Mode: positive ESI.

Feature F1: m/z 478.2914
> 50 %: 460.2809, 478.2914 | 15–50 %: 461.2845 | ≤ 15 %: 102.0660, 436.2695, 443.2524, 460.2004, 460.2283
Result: C25H40N3O6+; most likely C25H39N3O6 as [M+H]+. No structure assigned. RT = 507 s.
Fragment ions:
- 102.0660: C3H8N3O+
- 436.2695: C24H38NO6+ (CH2N2 lost)
- 460.2809: C25H38N3O5+ (H2O lost)
- 478.2914: C25H40N3O6+ precursor

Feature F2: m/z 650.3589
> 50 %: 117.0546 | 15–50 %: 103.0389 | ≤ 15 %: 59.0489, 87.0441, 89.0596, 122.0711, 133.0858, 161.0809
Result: [M+NH4]+ of C27H52O16, probably COC(=O)COCCOCCOCCOCCOCCOCCOCCOCCOCCOCCOCCOCC(=O)O. RT = 516 s.
Fragment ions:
- 59.0489: C3H7O+
- 87.0441: C4H7O2+
- 89.0596: C4H9O2+
- 103.0389: C4H7O3+
- 117.0546: C5H9O3+ (*CCOCC(=O)OC)
- 133.0858: C6H13O3+
- 161.0809: C7H13O4+ (*CCOCCOCC(=O)OC)
Chance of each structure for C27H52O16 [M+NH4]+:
- COC(=O)COCCOCCOCCOCCOCCOCCOCCOCCOCCOCCOCCOCC(=O)O: 0.71
- not listed: 0.29

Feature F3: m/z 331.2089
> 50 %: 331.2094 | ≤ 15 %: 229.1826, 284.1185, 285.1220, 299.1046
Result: Composition C15H32NaO6+; not identified further. This ion alone may not settle the call. RT = 493 s

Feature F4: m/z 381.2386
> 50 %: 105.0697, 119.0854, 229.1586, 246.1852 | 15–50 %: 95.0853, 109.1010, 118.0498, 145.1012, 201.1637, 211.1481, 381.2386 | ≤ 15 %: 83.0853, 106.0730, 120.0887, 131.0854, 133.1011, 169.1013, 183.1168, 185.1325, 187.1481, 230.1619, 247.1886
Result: Tentative formulas, best first: C20H33N2O5+ (86% of fragment height). The first would be C20H32N2O5 as [M+H]+. If C20H33N2O5+: peaks explained: 246.1852 C16H24NO+, 229.1586 C16H21O+, 201.1637 C15H21+, 187.1481 C14H19+, 185.1325 C14H17+, 183.1168 C14H15+, 169.1013 C13H13+, 145.1012 C11H13+, 133.1011 C10H13+, 131.0854 C10H11+, 119.0854 C9H11+, 118.0498 C4H8NO3+, 109.1010 C8H13+, 105.0697 C8H9+, 95.0853 C7H11+, 83.0853 C6H11+. RT = 481 s

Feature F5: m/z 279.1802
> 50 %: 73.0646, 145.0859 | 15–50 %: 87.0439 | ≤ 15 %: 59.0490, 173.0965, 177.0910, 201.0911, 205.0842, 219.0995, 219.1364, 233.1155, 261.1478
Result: C13H27O6+; most likely C13H26O6 as [M+H]+. No structure assigned. RT = 513 s.
Fragment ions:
- 59.0490: C3H7O+
- 73.0646: C4H9O+
- 87.0439: C4H7O2+
- 145.0859: C7H13O3+
- 177.0910: C11H13O2+

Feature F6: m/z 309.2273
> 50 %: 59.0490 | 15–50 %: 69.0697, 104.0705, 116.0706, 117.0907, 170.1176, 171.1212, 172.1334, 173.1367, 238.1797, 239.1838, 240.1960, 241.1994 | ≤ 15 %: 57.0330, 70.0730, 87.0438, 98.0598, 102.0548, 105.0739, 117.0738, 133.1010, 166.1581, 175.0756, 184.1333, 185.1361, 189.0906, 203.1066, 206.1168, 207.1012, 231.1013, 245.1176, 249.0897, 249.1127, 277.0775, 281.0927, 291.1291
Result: Tentative composition C15H33O6+. RT = 498 s

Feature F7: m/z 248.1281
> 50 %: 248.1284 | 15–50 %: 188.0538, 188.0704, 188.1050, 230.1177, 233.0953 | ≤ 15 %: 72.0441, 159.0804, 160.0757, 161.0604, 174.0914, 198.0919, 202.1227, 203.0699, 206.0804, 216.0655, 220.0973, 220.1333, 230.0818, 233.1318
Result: C14H18NO3+; most likely C14H17NO3 as [M+H]+. No structure assigned. RT = 519 s.
Fragment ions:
- 72.0441: C3H6NO+
- 159.0804: C11H11O+ (C3H7NO2 lost)
- 160.0757: C10H10NO+ (C4H8O2 lost)
- 161.0604: C10H9O2+ (C4H9NO lost)
- 174.0914: C11H12NO+ (C3H6O2 lost)
- 188.0704: C11H10NO2+ (C3H8O lost)
- 198.0919: C13H12NO+ (CH6O2 lost)
- 202.1227: C13H16NO+ (CH2O2 lost)
- 203.0699: C12H11O3+ (C2H7N lost)
- 206.0804: C11H12NO3+ (C3H6 lost)
- 220.0973: C12H14NO3+ (C2H4 lost)
- 220.1333: C13H18NO2+ (CO lost)
- 230.1177: C14H16NO2+ (H2O lost)
- 248.1284: C14H18NO3+ precursor

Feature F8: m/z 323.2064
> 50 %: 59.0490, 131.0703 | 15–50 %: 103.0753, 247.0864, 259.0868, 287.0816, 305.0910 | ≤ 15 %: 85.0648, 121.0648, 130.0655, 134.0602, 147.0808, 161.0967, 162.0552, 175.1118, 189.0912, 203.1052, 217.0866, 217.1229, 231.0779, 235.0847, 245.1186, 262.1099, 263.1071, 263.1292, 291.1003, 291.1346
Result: C15H31O7+; most likely C15H30O7 as [M+H]+. No structure assigned. RT = 511 s.
Fragment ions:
- 59.0490: C3H7O+
- 85.0648: C5H9O+
- 103.0753: C5H11O2+
- 121.0648: C8H9O+
- 131.0703: C6H11O3+
- 147.0808: C10H11O+
- 161.0967: C11H13O+
- 175.1118: C12H15O+
Chance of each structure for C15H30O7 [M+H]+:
- CC(O)COC(C)COC(C)COC(C)COC(C)C(=O)O (in silico): 0.14
- not listed: 0.86

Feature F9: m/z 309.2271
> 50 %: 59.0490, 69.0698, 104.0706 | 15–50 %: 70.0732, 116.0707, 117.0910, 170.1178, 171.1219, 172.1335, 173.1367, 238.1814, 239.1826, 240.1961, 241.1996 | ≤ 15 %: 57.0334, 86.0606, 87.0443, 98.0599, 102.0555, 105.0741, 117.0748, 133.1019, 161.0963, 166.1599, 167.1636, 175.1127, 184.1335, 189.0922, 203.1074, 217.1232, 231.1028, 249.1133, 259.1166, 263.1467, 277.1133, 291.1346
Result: Tentative composition C15H33O6+. RT = 496 s

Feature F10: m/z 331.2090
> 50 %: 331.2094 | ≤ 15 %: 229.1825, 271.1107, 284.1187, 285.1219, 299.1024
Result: Composition C15H32NaO6+; not identified further. This ion alone may not settle the call. RT = 492 s

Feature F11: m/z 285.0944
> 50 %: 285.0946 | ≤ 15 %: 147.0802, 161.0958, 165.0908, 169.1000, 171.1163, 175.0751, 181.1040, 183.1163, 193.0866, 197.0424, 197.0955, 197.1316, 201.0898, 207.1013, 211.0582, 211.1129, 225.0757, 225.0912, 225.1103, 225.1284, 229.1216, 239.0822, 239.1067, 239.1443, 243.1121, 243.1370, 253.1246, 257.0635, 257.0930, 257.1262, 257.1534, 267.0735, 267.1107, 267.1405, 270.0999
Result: Reads as calcium adduct ion (CaC11H21N2O2S+). RT = 503 s

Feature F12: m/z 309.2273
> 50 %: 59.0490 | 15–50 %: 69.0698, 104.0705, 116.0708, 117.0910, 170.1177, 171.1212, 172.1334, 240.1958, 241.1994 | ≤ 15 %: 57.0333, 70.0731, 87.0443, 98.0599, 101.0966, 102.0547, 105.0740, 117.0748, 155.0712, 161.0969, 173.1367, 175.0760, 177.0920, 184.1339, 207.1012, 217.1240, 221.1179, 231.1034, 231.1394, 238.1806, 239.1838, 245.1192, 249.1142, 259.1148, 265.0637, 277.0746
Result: Tentative composition C15H33O6+. RT = 506 s

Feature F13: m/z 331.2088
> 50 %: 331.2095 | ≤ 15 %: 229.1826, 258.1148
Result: Composition C15H32NaO6+; not identified further. This ion alone may not settle the call. RT = 501 s

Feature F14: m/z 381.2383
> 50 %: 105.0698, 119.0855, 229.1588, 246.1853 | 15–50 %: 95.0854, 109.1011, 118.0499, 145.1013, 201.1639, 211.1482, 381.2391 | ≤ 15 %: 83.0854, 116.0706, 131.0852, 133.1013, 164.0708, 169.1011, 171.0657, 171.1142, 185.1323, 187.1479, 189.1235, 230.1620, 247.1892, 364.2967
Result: Tentative formulas, best first: C20H33N2O5+ (89% of fragment height). The first would be C20H32N2O5 as [M+H]+. If C20H33N2O5+: assigned ions: 246.1853 C16H24NO+, 229.1588 C16H21O+, 201.1639 C15H21+, 189.1235 C8H17N2O3+, 187.1479 C14H19+, 185.1323 C14H17+, 171.0657 C8H11O4+, 169.1011 C13H13+, 164.0708 C9H10NO2+, 145.1013 C11H13+, 133.1013 C10H13+, 131.0852 C10H11+, 119.0855 C9H11+, 118.0499 C4H8NO3+, 116.0706 C5H10NO2+, 109.1011 C8H13+, 105.0698 C8H9+, 95.0854 C7H11+, 83.0854 C6H11+. RT = 491 s

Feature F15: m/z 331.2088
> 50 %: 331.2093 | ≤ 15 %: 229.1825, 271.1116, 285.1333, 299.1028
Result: Composition C15H32NaO6+; not identified further. This ion alone may not settle the call. RT = 512 s

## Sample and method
Source given for the study: environmental samples
Instrument: Q Exactive
Preparation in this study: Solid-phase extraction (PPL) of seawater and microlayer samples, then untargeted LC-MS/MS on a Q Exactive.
Setting: seaspray mesocosm
Extract: solid-phase extraction (PPL)
Material: total organic matter
Title: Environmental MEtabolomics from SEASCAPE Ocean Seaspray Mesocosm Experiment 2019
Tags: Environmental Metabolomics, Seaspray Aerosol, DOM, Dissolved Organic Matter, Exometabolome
